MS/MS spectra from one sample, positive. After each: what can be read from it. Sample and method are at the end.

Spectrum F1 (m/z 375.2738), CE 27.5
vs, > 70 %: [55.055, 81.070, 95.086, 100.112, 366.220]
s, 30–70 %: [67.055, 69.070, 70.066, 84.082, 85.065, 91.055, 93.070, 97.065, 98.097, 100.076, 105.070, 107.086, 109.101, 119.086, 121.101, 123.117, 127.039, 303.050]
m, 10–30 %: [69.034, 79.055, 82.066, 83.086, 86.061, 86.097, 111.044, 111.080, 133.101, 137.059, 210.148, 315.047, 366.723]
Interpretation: By mass alone: 133.101 C10H13+, 127.039 C6H7O3+, 123.117 C9H15+, 121.101 C9H13+, 119.086 C9H11+, 111.080 C7H11O+, 111.044 C6H7O2+, 109.101 C8H13+, 107.086 C8H11+, 105.070 C8H9+, 100.112 C6H14N+, 100.076 C5H10NO+, 98.097 C6H12N+, 97.065 C6H9O+, 95.086 C7H11+, 93.070 C7H9+, 91.055 C7H7+, 86.061 C4H8NO+, 83.086 C6H11+, 82.066 C5H8N+, 81.070 C6H9+, 69.070 C5H9+. Often a marker: 91.055 (benzyl or tropylium); isomers are possible.

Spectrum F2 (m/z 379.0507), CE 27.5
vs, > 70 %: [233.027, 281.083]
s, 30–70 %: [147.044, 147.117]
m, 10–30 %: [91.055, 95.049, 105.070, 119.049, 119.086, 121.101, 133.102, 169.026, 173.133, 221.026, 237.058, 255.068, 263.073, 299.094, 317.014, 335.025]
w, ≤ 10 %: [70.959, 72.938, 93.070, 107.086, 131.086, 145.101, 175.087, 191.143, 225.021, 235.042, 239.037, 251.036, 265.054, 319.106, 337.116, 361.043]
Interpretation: Precursor loses SO3 to 299.094. By mass alone: 173.133 C13H17+, 147.117 C11H15+, 145.101 C11H13+, 133.102 C10H13+, 131.086 C10H11+, 121.101 C9H13+, 119.086 C9H11+, 107.086 C8H11+, 105.070 C8H9+, 95.049 C6H7O+, 93.070 C7H9+.

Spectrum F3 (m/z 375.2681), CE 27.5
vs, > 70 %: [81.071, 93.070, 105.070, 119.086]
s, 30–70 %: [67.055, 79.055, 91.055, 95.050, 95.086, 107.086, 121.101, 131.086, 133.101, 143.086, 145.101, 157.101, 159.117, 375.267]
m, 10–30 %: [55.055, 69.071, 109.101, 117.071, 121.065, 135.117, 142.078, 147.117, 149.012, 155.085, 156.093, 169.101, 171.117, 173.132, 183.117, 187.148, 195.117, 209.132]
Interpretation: Tentative composition C27H35O+. Estimated probability 0.74.
Peak assignments: m/z 375.267 C27H35O+ (precursor); m/z 209.132 C16H17+; m/z 195.117 C15H15+; m/z 187.148 C14H19+; m/z 183.117 C14H15+; m/z 173.132 C13H17+; m/z 171.117 C13H15+; m/z 169.101 C13H13+; m/z 159.117 C12H15+; m/z 157.101 C12H13+; m/z 156.093 C12H12+•; m/z 155.085 C12H11+; m/z 147.117 C11H15+; m/z 145.101 C11H13+; m/z 143.086 C11H11+; m/z 142.078 C11H10+•; m/z 135.117 C10H15+; m/z 133.101 C10H13+; m/z 131.086 C10H11+; m/z 121.101 C9H13+; m/z 121.065 C8H9O+; m/z 119.086 C9H11+; m/z 117.071 C9H9+; m/z 109.101 C8H13+; m/z 107.086 C8H11+; m/z 105.070 C8H9+; m/z 95.086 C7H11+; m/z 95.050 C6H7O+; m/z 93.070 C7H9+; m/z 91.055 C7H7+; m/z 81.071 C6H9+; m/z 79.055 C6H7+; m/z 69.071 C5H9+; m/z 67.055 C5H7+; m/z 55.055 C4H7+
Structure candidates, most likely first: 0.13 3-hydroxy-10'-apo-alpha-carotenal, CC(C=CC=O)=CC=CC=C(C)C=CC=C(C)C=CC1C(C)=CC(O)CC1(C)C as [M+H-H2O]+; 0.09 CC(C=CC=O)=CC=CC=C(C)C=CC=C(C)C=CC1C(C)=CC=CC1(C)C as [M+H]+ (in silico); 0.78 other

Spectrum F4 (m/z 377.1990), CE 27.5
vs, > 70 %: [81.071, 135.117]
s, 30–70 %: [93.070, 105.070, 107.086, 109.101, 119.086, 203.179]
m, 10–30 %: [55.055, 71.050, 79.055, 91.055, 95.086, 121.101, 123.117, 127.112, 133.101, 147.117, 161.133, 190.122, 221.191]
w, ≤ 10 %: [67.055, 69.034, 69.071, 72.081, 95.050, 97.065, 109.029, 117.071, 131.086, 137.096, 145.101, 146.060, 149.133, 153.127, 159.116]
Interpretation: By mass alone: 161.133 C12H17+, 153.127 C10H17O+, 149.133 C11H17+, 147.117 C11H15+, 145.101 C11H13+, 137.096 C9H13O+, 135.117 C10H15+, 133.101 C10H13+, 131.086 C10H11+, 127.112 C8H15O+, 123.117 C9H15+, 121.101 C9H13+, 119.086 C9H11+, 117.071 C9H9+, 109.101 C8H13+, 109.029 C6H5O2+, 107.086 C8H11+, 105.070 C8H9+, 97.065 C6H9O+, 95.086 C7H11+, 95.050 C6H7O+, 93.070 C7H9+, 91.055 C7H7+, 67.055 C5H7+. Often a marker: 91.055 (benzyl or tropylium); isomers are possible.

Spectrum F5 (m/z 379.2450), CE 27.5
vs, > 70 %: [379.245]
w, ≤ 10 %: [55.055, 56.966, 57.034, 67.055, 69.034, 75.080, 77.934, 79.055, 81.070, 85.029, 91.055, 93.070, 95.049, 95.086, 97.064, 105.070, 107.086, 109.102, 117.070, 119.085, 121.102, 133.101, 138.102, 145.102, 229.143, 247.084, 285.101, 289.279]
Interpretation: Tentative composition C20H36NaO5+. Estimated probability 0.68.
Peak assignments: m/z 379.245 C20H36NaO5+ (precursor); m/z 229.143 C12H21O4+; m/z 145.102 C11H13+; m/z 133.101 C10H13+; m/z 121.102 C9H13+; m/z 119.085 C9H11+; m/z 117.070 C9H9+; m/z 109.102 C8H13+; m/z 107.086 C8H11+; m/z 105.070 C8H9+; m/z 97.064 C6H9O+; m/z 95.086 C7H11+; m/z 95.049 C6H7O+; m/z 93.070 C7H9+; m/z 91.055 C7H7+; m/z 85.029 C4H5O2+; m/z 81.070 C6H9+; m/z 79.055 C6H7+; m/z 75.080 C4H11O+; m/z 69.034 C4H5O+; m/z 67.055 C5H7+; m/z 57.034 C3H5O+; m/z 55.055 C4H7+

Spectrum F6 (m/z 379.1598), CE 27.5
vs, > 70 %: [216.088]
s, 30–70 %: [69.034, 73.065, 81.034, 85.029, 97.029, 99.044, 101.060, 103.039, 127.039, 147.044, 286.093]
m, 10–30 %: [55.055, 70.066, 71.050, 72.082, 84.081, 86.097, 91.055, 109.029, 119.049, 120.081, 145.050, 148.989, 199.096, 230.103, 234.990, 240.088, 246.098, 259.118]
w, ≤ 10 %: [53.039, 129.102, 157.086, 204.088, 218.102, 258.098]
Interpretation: Precursor loses C6H12O6 to 199.096, C12H20O10 to 55.055. By mass alone: 157.086 C8H13O3+, 145.050 C6H9O4+, 129.102 C6H13N2O+, 127.039 C6H7O3+, 120.081 C8H10N+, 109.029 C6H5O2+, 103.039 C4H7O3+, 101.060 C5H9O2+, 99.044 C5H7O2+, 97.029 C5H5O2+, 91.055 C7H7+, 86.097 C5H12N+, 85.029 C4H5O2+. Often a marker: 91.055 (benzyl or tropylium); isomers are possible.

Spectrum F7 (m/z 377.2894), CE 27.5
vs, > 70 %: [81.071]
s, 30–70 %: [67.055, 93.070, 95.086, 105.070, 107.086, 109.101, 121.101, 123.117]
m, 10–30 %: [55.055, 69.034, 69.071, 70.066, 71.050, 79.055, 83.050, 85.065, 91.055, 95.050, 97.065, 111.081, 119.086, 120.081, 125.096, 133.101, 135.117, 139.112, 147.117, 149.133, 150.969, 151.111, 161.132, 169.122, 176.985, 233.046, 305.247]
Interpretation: By mass alone: 169.122 C10H17O2+, 161.132 C12H17+, 151.111 C10H15O+, 149.133 C11H17+, 147.117 C11H15+, 139.112 C9H15O+, 135.117 C10H15+, 133.101 C10H13+, 125.096 C8H13O+, 123.117 C9H15+, 121.101 C9H13+, 120.081 C8H10N+, 119.086 C9H11+, 111.081 C7H11O+, 109.101 C8H13+, 107.086 C8H11+, 105.070 C8H9+, 97.065 C6H9O+, 95.086 C7H11+, 95.050 C6H7O+, 93.070 C7H9+, 91.055 C7H7+, 85.065 C5H9O+. Often a marker: 91.055 (benzyl or tropylium); isomers are possible.

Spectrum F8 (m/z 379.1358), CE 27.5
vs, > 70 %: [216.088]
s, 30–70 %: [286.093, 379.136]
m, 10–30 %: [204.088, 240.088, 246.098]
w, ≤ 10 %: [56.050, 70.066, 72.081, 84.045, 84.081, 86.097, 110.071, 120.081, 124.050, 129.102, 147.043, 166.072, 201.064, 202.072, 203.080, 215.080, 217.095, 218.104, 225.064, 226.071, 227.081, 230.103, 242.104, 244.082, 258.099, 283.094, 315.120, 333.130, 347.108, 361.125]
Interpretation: Ion C15H19N6O6+, likely [M+H]+ of C15H18N6O6; structure open. Estimated probability 0.90.
Peak assignments: m/z 379.136 C15H19N6O6+ (precursor); m/z 361.125 C15H17N6O5+ loss of H2O; m/z 286.093 C13H12N5O3+ loss of C2H7NO3; m/z 258.099 C12H12N5O2+; m/z 242.104 C12H12N5O+; m/z 218.104 C10H12N5O+; m/z 216.088 C10H10N5O+; m/z 204.088 C9H10N5O+; m/z 86.097 C5H12N+; m/z 84.081 C5H10N+; m/z 70.066 C4H8N+
Structure candidates for C15H18N6O6 [M+H]+, most likely first: 0.22 COC(=O)NC(C(=O)O)C(O)Cc1c(C)nc2n(C)c3nc[nH]c3c(=O)n12 (in silico); 0.78 other

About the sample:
Study organism: Vachellia farnesiana
Acquired on: Q Exactive
Data set: Reference metabolome of Vachellia farnesiana, several tissues, redundant spectra removed
